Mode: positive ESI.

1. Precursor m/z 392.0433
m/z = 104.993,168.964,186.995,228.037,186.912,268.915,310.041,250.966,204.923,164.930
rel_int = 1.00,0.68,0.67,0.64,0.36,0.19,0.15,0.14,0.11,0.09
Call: Ranked ion formulas (unconfirmed): C16H14F3KN3OS+, score 0.46. It comes off at 0.3 min. CE 30.

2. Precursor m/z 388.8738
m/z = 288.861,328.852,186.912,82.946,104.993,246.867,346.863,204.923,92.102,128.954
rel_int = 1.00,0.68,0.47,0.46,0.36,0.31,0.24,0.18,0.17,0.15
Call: Reads as inorganic or metal-containing ion. Confidence 0.65. It comes off at 0.3 min. CE 30.

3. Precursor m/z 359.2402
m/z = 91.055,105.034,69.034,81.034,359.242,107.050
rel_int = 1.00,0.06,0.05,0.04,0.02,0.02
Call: Ion C17H36NaO6+, likely [M+Na]+ of C17H36O6; structure open. Likely class: Organooxygen compounds. This ion alone may not settle the call. Confidence 0.87. The spectrum may be mixed. It comes off at 0.5 min. CE 30.

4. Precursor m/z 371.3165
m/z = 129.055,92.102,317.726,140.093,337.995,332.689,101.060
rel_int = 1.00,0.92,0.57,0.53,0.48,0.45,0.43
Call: Peaks explained: 129.055 C6H9O3+, 101.060 C5H9O2+. Ion formula probably C22H43O4+. Much of the strong signal is not assigned to this ion. The spectrum may be mixed. It comes off at 0.5 min. CE 30.

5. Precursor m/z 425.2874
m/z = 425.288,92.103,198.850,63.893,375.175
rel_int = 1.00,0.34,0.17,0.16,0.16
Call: The ion is C22H42NaO6+. This ion alone may not settle the call. It comes off at 0.5 min. CE 30.

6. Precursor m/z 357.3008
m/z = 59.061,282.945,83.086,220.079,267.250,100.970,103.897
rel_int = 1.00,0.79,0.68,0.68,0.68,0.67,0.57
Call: Ion formula probably C21H41O4+. This ion alone may not settle the call. Much of the strong signal is not assigned to this ion. It comes off at 1.3 min. CE 30.

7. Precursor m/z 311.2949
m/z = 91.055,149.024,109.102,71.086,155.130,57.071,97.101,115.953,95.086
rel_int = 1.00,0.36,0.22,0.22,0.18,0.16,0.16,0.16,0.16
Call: Ion C20H39O2+, likely [M+H]+ of C20H38O2; structure open. Confidence 0.77. The spectrum may be mixed. It comes off at 1.4 min. CE 30.
Chance of each structure for C20H38O2 [M+H]+: oleyl acetate, CCCCCCCCC=CCCCCCCCCOC(C)=O (0.49); Vaccenyl acetate, CCCCCCC=CCCCCCCCCCCOC(C)=O (0.13); 13E-Octadecenyl acetate, CCCCC=CCCCCCCCCCCCCOC(C)=O (0.06); not listed (0.32)

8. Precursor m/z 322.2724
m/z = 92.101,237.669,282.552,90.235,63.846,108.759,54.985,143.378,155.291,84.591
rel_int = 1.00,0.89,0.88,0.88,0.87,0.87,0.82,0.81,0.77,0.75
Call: The ion is C18H37NNaO2+. This ion alone may not settle the call. Much of the strong signal is not assigned to this ion. It comes off at 1.4 min. CE 30.

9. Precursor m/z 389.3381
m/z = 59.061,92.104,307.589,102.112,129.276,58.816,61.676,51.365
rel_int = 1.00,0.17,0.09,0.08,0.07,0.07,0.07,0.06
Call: The ion is C21H45N2O4+. This ion alone may not settle the call. Confidence 0.95. It comes off at 2.0 min. CE 30.

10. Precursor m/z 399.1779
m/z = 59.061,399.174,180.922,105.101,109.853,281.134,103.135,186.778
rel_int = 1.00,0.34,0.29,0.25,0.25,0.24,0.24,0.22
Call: The ion is C21H28NaO6+. This ion alone may not settle the call. Much of the strong signal is not assigned to this ion. The spectrum may be mixed. It comes off at 2.0 min. CE 30.

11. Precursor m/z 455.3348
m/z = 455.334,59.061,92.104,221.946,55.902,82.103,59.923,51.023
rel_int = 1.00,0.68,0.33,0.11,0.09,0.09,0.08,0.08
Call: Low-mass fragments fit 59.061 C2H7N2+, 51.023 C4H3+. It comes off at 2.1 min. CE 30.

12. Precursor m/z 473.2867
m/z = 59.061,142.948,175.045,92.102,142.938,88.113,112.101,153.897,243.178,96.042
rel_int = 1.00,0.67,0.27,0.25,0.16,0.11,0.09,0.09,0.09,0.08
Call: Low-mass fragments fit 88.113 C5H14N+, 59.061 C2H7N2+. The spectrum may be mixed. It comes off at 2.1 min. CE 30.

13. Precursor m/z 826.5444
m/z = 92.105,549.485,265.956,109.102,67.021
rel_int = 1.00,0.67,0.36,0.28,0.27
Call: Main product ions: 265.956 C2H5NO12P+, 109.102 C8H13+. Ion formula probably C41H81NO13P+. Likely class: Glycerophospholipids. Confidence 0.81. It comes off at 2.4 min. CE 30.

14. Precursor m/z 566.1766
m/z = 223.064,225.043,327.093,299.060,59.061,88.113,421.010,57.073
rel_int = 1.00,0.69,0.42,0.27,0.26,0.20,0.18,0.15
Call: Low-mass fragments fit 88.113 C5H14N+, 59.061 C2H7N2+. It comes off at 2.5 min. CE 30.

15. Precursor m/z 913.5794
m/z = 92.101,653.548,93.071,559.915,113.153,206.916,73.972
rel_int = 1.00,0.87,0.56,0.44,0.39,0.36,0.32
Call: Ion formula probably C49H86O13P+. Much of the strong signal is not assigned to this ion. It comes off at 2.6 min. CE 30.

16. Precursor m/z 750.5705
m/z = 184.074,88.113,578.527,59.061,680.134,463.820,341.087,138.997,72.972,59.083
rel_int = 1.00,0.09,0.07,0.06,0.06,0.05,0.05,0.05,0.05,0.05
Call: Low-mass fragments fit 88.113 C5H14N+, 59.061 C2H7N2+. It comes off at 2.6 min. CE 30.

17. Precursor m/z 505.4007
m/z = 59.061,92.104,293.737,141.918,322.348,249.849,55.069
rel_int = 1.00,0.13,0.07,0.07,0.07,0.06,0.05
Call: Low-mass fragments fit 59.061 C2H7N2+. Ranked ion formulas (unconfirmed): C30H53N2O4+, score 0.37. It comes off at 2.6 min. CE 30.

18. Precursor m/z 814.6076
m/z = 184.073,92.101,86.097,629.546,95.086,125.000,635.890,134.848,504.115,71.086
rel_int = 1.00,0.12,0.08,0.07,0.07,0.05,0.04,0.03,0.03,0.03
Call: Low-mass fragments fit 95.086 C7H11+, 86.097 C5H12N+. The spectrum may be mixed. It comes off at 2.7 min. CE 30.

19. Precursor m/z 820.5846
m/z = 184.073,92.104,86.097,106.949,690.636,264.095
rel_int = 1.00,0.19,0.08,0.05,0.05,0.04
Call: Ion formula probably C47H83NO8P+. Likely class: Glycerophospholipids. Confidence 0.87. It comes off at 2.8 min. CE 30.

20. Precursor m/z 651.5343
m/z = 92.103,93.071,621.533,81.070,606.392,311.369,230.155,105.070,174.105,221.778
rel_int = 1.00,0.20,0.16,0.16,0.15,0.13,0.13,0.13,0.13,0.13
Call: Low-mass fragments fit 93.071 C7H9+, 81.070 C6H9+. It comes off at 2.9 min. CE 30.

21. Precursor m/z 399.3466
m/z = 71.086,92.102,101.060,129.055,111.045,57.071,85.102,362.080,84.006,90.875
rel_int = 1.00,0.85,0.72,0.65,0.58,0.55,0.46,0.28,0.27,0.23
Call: Peaks explained: 101.060 C5H9O2+, 71.086 C5H11+. Ion C24H47O4+, likely [M+H]+ of C24H46O4; structure open. Likely class: Fatty Acyls. Confidence 0.95. It comes off at 2.9 min. CE 30.
Chance of each structure for C24H46O4 [M+H]+: bis(7-methyloctyl) hexanedioate, CC(C)CCCCCCOC(=O)CCCCC(=O)OCCCCCCC(C)C (0.16); dinonyl hexanedioate, CCCCCCCCCOC(=O)CCCCC(=O)OCCCCCCCCC (0.03); not listed (0.81)

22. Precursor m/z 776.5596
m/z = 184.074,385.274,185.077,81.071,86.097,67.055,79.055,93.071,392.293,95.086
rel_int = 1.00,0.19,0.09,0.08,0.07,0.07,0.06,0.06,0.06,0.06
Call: Fragment formulas: 385.274 C18H42O6P+, 184.074 C5H15NO4P+, 86.097 C5H12N+, 81.071 C6H9+. Ion formula probably C45H79NO7P+. Likely class: Glycerophospholipids. Confidence 0.85. It comes off at 3.0 min. CE 30.

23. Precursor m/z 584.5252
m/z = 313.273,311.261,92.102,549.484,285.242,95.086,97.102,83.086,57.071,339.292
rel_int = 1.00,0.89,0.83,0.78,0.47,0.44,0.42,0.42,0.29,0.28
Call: Main product ions: 311.261 C19H35O3+, 95.086 C7H11+. The ion is C35H70NO5+. Likely class: Glycerolipids. Confidence 1.00. It comes off at 3.0 min. CE 30.

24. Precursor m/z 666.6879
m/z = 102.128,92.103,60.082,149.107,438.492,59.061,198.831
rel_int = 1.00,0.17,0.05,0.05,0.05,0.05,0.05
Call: Low-mass fragments fit 102.128 C6H16N+, 60.082 C3H10N+. Ranked ion formulas (unconfirmed): C42H88N3O2+, score 0.25. It comes off at 3.1 min. CE 30.

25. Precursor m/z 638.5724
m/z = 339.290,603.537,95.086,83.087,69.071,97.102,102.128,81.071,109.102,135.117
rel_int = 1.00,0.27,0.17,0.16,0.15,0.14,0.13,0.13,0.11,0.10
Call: Neutral losses: H2O + NH3 to 603.537. Fragment formulas: 603.537 C39H71O4+, 95.086 C7H11+, 83.087 C6H11+. The ion is C39H76NO5+. Likely class: Glycerolipids. Confidence 1.00. It comes off at 3.1 min. CE 30.

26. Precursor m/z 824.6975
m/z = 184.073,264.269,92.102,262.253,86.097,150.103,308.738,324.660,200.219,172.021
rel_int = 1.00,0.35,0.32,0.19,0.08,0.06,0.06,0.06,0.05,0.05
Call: Low-mass fragments fit 150.103 C8H12N3+, 86.097 C5H12N+. The spectrum may be mixed. It comes off at 3.2 min. CE 30.

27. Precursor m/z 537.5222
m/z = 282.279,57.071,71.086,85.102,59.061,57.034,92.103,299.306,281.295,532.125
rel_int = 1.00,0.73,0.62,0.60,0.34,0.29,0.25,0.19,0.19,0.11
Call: The ion is C35H69O3+. Likely class: Glycerolipids. This ion alone may not settle the call. Confidence 0.94. It comes off at 3.2 min. CE 30.

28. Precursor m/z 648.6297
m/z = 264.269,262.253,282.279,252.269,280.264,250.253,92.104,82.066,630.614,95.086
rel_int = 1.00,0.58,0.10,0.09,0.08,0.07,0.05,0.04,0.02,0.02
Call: Ion formula probably C42H82NO3+. This ion alone may not settle the call. It comes off at 3.3 min. CE 30.

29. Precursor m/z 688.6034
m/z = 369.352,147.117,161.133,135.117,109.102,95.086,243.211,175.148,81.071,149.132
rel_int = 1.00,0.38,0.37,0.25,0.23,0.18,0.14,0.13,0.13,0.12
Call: Ion formula probably C45H79NNaO2+. This ion alone may not settle the call. Confidence 0.89. It comes off at 3.5 min. CE 30.

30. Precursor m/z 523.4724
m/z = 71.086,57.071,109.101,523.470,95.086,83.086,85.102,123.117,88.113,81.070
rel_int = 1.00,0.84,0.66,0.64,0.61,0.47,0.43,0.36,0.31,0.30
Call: Low-mass fragments fit 109.101 C8H13+, 95.086 C7H11+, 88.113 C5H14N+, 85.102 C6H13+, 83.086 C6H11+, 81.070 C6H9+, 71.086 C5H11+, 57.071 C4H9+. It comes off at 3.6 min. CE 30.

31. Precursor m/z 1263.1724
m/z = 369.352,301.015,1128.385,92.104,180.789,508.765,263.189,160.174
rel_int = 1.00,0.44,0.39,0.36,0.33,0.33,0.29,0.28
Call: The ion is C86H152NO4+. This ion alone may not settle the call. Much of the strong signal is not assigned to this ion. It comes off at 3.6 min. CE 30.

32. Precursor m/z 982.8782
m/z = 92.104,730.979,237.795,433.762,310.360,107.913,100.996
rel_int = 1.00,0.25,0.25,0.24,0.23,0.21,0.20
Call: The ion is C63H116NO6+. This scan alone may not settle the call. Much of the strong signal is not assigned to this ion. It comes off at 3.7 min. CE 30.

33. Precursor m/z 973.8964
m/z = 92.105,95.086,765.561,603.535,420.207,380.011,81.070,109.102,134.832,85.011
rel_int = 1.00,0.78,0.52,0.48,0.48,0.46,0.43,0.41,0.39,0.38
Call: Ion formula probably C61H117N2O6+. This ion alone may not settle the call. It comes off at 3.7 min. CE 30.

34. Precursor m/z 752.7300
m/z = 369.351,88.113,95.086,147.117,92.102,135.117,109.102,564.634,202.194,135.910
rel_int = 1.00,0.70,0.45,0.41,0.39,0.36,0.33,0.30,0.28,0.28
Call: Fragment formulas: 135.117 C10H15+, 95.086 C7H11+. Ion formula probably C51H94NO2+. It comes off at 3.8 min. CE 30.

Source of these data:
Sample origin: Homo sapiens
Instrument: Thermo Q Exactive Orbitrap
Method: positive ion mode, C18 reversed phase
Material: melanoma cells
Strain: A375
Extract: methanol
Run details: chromatography: Reversed phase; Phenomenex Kinetex C18 (30 x 2.1mm,1.7 um)
Project: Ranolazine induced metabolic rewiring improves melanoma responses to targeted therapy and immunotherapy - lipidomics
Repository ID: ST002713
